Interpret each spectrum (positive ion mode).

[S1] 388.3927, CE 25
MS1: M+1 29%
91.0545 ... 5 C7H7+, 296.3306 ... 8 C20H42N+, 388.3925 ... 100 C27H50N+ (precursor)
ID: N-Benzyldimethylstearyl ammonium, CCCCCCCCCCCCCCCCCC[N+](C)(C)Cc1ccccc1 or a close isomer (C27H50N, [M]+). Class: Benzene and substituted derivatives. Estimated probability 0.97. RT 3.0 min.
Chance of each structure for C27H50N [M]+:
N-Benzyldimethylstearyl ammonium, CCCCCCCCCCCCCCCCCC[N+](C)(C)Cc1ccccc1 0.97
other 0.03

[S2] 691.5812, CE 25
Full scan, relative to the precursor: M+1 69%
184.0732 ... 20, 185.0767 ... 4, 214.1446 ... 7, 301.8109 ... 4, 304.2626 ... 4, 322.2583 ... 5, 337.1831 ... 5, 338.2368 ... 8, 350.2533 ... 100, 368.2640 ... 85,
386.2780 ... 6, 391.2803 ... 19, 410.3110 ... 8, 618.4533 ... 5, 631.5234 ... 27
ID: Formula candidates: C38H79N2O8+, score 0.20. RT 3.0 min.

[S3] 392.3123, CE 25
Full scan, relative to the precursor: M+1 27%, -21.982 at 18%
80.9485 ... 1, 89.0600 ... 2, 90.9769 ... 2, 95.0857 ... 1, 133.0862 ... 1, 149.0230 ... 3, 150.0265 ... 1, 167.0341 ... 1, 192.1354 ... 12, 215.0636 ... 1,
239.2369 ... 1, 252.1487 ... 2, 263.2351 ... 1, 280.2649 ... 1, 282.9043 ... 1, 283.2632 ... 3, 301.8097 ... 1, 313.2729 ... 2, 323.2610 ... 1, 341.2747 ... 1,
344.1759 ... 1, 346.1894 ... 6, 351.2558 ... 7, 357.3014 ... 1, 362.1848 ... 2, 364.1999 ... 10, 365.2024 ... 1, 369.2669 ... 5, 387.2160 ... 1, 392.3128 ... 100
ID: Tentative composition C22H43NNaO3+. Another ion of the same compound would help confirm this. RT 3.0 min.

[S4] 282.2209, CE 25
81.0703 ... 29 C6H9+, 83.0859 ... 50 C6H11+, 85.1015 ... 13 C6H13+, 86.0604 ... 8, 95.0858 ... 35 C7H11+, 97.0650 ... 14, 97.1014 ... 59 C7H13+, 100.0759 ... 23, 107.0857 ... 11 C8H11+, 109.1012 ... 27 C8H13+,
111.0806 ... 18, 111.1169 ... 38 C8H15+, 114.0914 ... 30, 121.1012 ... 24 C9H13+, 123.1167 ... 18 C9H15+, 125.0959 ... 15, 125.1324 ... 14 C9H17+, 128.1068 ... 22, 135.1166 ... 37 C10H15+, 137.1323 ... 11 C10H17+,
139.1114 ... 14, 142.1224 ... 16, 149.1322 ... 33 C11H17+, 151.1477 ... 10 C11H19+, 153.1270 ... 9, 156.1380 ... 12, 163.1477 ... 23 C12H19+, 165.1636 ... 8 C12H21+, 170.1537 ... 11, 177.1633 ... 14 C13H21+,
191.1792 ... 12 C14H23+, 198.1854 ... 8, 226.2163 ... 7, 247.2415 ... 100, 265.2520 ... 91, 282.2208 ... 15 C20H28N+ (precursor)
ID: Tentative composition C20H28N+. The call may need more than this one scan. Estimated probability 0.67. The spectrum may be mixed. RT 3.0 min.

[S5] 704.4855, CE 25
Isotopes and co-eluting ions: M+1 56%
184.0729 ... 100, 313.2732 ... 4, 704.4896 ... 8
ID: Formula candidates: C37H71NO9P+, score 0.67. The first would be C37H70NO9P as [M+H]+. If C37H71NO9P+: peaks explained: 313.2732 C19H37O3+, 184.0729 C5H15NO4P+. RT 3.0 min.

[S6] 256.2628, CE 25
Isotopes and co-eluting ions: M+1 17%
88.0761 ... 2 C4H10NO+, 102.0915 ... 1 C5H12NO+, 232.9273 ... 1, 250.9380 ... 1, 256.2628 ... 100 C16H34NO+ (precursor)
ID: Likely formula C16H33NO ([M+H]+, ion C16H34NO+). Estimated probability 0.71. RT 3.0 min.
Chance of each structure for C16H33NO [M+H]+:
Palmitamide, CCCCCCCCCCCCCCCC(N)=O 0.32
N-(12-methyltridecyl)acetamide, CC(=O)NCCCCCCCCCCCC(C)C 0.05
4-Dodecylmorpholine, CCCCCCCCCCCCN1CCOCC1 0.04
other 0.59

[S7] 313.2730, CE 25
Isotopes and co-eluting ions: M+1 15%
81.0703 ... 7 C6H9+, 83.0859 ... 6 C6H11+, 85.0651 ... 1 C5H9O+, 85.1016 ... 10 C6H13+, 89.0599 ... 1, 90.9768 ... 1, 95.0858 ... 11 C7H11+, 97.0653 ... 1 C6H9O+, 97.1015 ... 4 C7H13+, 103.0754 ... 1 C5H11O2+,
109.1014 ... 7 C8H13+, 111.1169 ... 2 C8H15+, 121.1009 ... 1 C9H13+, 123.1168 ... 3 C9H15+, 125.1319 ... 1 C9H17+, 135.1168 ... 1 C10H15+, 137.1322 ... 2 C10H17+, 151.1473 ... 1 C11H19+, 164.9198 ... 1, 217.1944 ... 1 C16H25+,
221.2248 ... 1, 225.2208 ... 1 C15H29O+, 235.2044 ... 1, 239.2369 ... 3 C16H31O+, 248.9001 ... 2, 253.2158 ... 1 C16H29O2+, 257.2466 ... 6, 266.9112 ... 2, 271.2263 ... 4 C16H31O3+, 277.2128 ... 1,
313.2729 ... 100 C19H37O3+ (precursor)
ID: Likely the lipid MG 16:0 (C19H38O4, [M+H-H2O]+). Estimated probability 0.85. RT 3.0 min.

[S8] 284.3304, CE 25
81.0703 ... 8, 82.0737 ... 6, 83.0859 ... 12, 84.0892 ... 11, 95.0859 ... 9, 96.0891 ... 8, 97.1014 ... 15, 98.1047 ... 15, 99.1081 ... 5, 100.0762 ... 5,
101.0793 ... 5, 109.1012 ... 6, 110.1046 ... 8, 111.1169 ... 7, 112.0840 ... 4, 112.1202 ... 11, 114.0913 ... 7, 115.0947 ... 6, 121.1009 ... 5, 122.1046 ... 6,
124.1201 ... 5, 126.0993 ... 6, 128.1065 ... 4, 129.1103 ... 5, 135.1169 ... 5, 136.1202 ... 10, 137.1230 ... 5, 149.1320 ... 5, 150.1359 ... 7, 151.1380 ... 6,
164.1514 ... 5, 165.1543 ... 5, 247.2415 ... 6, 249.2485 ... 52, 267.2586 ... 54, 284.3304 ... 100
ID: Tentative composition C19H42N+. A better scan would help confirm this. The spectrum may be mixed. RT 3.0 min.

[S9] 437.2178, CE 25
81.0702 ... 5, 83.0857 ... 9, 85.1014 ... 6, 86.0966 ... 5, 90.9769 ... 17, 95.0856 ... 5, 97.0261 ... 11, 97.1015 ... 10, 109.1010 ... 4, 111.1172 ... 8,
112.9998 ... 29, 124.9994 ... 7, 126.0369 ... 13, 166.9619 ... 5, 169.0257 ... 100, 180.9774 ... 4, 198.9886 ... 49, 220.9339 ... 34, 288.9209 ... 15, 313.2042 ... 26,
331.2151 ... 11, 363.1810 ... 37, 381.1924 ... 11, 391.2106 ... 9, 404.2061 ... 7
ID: By mass alone: 111.1172 C8H15+, 97.1015 C7H13+, 95.0856 C7H11+, 86.0966 C5H12N+, 85.1014 C6H13+, 83.0857 C6H11+, 81.0702 C6H9+. The spectrum may be mixed. RT 3.1 min.

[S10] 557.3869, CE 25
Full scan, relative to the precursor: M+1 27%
122.0712 ... 100 C6H8N3+, 436.3232 ... 24 C24H44N4OS+•, 557.3929 ... 5 C32H53N4O2S+ (precursor)
ID: Likely formula C32H53N4O2S ([M]+, ion C32H53N4O2S+). Class: Diazines. Estimated probability 0.86. RT 3.0 min.
Chance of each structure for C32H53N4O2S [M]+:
CCCCCCCCC=CCCCCCCCCCC(=O)OCCc1sc[n+](Cc2cnc(C)nc2N)c1C (in silico) 0.15
CCCCCCCCC=CCCCCCCCCCC(=O)Nc1nc(C)ncc1C[n+]1csc(CCO)c1C (in silico) 0.06
other 0.79

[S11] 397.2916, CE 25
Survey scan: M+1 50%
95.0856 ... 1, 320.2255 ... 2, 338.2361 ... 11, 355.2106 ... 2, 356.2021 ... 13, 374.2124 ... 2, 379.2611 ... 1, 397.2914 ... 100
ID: Ion formula C21H42NaO5+; adduct and structure open. Another ion of the same compound would help confirm this. RT 3.0 min.

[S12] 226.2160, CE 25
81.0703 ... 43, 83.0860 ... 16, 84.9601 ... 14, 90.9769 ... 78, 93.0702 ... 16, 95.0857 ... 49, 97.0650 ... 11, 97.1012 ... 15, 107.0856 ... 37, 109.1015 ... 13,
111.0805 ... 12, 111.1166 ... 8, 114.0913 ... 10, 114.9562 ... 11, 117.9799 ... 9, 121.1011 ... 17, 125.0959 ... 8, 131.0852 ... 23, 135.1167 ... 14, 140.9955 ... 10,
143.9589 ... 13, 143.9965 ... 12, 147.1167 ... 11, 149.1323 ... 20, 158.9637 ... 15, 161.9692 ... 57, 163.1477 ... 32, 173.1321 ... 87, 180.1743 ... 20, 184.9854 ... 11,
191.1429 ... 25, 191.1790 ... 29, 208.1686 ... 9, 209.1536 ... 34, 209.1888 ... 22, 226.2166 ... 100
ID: Ion formula C14H28NO+; adduct and structure open. The spectrum may be mixed. RT 3.1 min.

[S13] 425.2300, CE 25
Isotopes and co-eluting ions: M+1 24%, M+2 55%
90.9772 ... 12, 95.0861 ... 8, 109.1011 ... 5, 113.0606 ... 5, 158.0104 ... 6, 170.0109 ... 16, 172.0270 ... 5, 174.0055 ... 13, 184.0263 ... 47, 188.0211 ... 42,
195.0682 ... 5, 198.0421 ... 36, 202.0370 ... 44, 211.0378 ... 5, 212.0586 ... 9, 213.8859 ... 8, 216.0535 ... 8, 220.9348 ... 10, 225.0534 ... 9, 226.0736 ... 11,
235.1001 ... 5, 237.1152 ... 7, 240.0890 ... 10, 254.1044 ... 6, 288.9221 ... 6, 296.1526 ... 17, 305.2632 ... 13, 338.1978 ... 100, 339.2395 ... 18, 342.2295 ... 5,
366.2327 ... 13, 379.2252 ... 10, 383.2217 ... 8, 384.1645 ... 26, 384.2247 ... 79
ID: Losses from the precursor: CH2O2 to 379.2252. By mass alone: 95.0861 C7H11+. RT 3.0 min.

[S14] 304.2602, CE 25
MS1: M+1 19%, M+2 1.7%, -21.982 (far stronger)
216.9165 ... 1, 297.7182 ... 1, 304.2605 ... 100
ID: Ion formula C18H35NNaO+; adduct and structure open. Another ion of the same compound would help confirm this. RT 3.0 min.

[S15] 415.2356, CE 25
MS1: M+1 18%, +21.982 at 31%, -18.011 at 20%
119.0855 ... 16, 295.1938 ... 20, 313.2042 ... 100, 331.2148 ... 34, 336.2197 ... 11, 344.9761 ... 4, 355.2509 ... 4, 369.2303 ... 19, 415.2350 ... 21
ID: Losses from the precursor: CH2O2 to 369.2303. By mass alone: 119.0855 C9H11+. RT 3.0 min.

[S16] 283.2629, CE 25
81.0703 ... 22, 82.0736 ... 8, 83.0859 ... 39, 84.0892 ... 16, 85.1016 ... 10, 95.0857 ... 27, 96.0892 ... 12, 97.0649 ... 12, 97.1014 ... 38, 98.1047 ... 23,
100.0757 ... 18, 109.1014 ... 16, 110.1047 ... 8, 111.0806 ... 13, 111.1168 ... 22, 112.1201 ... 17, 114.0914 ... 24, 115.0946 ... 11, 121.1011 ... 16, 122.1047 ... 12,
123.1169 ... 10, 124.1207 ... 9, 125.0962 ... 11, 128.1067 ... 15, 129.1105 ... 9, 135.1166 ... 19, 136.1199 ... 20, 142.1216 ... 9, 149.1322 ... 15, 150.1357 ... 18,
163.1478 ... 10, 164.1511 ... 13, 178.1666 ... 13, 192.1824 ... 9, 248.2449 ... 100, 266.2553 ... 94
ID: Tentative composition C18H35O2+. Another ion of the same compound would help confirm this. The spectrum may be mixed. RT 3.1 min.

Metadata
Source: Homo sapiens
Acquired on: ABI Sciex 6600 TripleTOF
Strain: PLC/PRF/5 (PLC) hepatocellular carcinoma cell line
Material: Cultured cells
Genotype: circLARP2 knockout
Sample: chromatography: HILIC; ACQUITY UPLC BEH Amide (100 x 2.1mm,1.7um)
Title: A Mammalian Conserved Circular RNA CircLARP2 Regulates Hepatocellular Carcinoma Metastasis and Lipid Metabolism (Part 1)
